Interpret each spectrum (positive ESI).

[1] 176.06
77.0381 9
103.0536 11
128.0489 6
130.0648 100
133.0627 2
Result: Reads as inorganic or metal-containing ion. A better scan would help confirm this. (p = 0.78). tR 443 s.

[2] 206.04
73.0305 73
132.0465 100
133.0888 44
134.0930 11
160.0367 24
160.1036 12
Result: Reads as inorganic or metal-containing ion. A better scan would help confirm this. (p = 0.78) The spectrum may be mixed. tR 444 s.

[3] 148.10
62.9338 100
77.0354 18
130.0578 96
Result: Reads as inorganic or metal-containing ion. A better scan would help confirm this. (p = 0.76). tR 444 s.

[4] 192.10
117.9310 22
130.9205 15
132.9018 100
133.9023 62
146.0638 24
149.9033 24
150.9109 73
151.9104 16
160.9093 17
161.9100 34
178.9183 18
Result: Reads as inorganic or metal-containing ion. A better scan would help confirm this. (p = 0.78). tR 444 s.

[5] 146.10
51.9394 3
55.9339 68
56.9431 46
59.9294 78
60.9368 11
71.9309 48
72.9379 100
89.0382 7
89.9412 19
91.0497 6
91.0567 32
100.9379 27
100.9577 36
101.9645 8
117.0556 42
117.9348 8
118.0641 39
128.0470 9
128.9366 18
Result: Reads as inorganic or metal-containing ion. (p = 0.80). tR 444 s.

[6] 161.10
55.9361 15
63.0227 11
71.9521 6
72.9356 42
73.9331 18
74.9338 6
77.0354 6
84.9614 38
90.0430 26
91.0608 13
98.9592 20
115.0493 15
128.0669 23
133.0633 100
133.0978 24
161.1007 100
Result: Reads as inorganic or metal-containing ion. A better scan would help confirm this. (p = 0.78). tR 444 s.

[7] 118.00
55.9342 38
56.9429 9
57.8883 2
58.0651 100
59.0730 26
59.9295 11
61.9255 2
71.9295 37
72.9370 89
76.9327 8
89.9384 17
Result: Reads as inorganic or metal-containing ion. (p = 0.80). tR 444 s.

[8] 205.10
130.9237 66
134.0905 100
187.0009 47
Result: Reads as inorganic or metal-containing ion. A better scan would help confirm this. (p = 0.78). tR 445 s.

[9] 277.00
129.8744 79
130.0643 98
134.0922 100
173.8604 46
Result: Reads as inorganic or metal-containing ion. A better scan would help confirm this. (p = 0.78). tR 445 s.

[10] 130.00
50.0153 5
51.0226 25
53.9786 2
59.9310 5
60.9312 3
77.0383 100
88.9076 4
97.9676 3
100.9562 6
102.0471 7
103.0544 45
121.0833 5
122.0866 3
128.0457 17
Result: Reads as inorganic or metal-containing ion. A better scan would help confirm this. (p = 0.78). tR 445 s.

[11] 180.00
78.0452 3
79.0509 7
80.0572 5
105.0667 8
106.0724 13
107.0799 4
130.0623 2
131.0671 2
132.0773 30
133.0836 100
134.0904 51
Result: Reads as inorganic or metal-containing ion. A better scan would help confirm this. (p = 0.78). tR 445 s.

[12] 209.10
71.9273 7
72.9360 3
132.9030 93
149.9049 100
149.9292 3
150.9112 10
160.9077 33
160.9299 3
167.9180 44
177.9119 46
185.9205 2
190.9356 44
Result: Reads as inorganic or metal-containing ion. (p = 0.80) The spectrum may be mixed. tR 445 s.

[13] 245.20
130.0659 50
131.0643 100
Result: Reads as inorganic or metal-containing ion. A better scan would help confirm this. (p = 0.78). tR 445 s.

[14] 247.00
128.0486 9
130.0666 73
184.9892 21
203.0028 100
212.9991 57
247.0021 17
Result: Reads as inorganic or metal-containing ion. A better scan would help confirm this. (p = 0.78). tR 445 s.

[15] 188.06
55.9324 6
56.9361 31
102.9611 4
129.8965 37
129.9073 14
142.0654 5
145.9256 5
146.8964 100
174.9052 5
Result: Reads as inorganic or metal-containing ion. (p = 0.80). tR 446 s.

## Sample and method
Acquired on: ABI Sciex 5600 TripleTOF
Study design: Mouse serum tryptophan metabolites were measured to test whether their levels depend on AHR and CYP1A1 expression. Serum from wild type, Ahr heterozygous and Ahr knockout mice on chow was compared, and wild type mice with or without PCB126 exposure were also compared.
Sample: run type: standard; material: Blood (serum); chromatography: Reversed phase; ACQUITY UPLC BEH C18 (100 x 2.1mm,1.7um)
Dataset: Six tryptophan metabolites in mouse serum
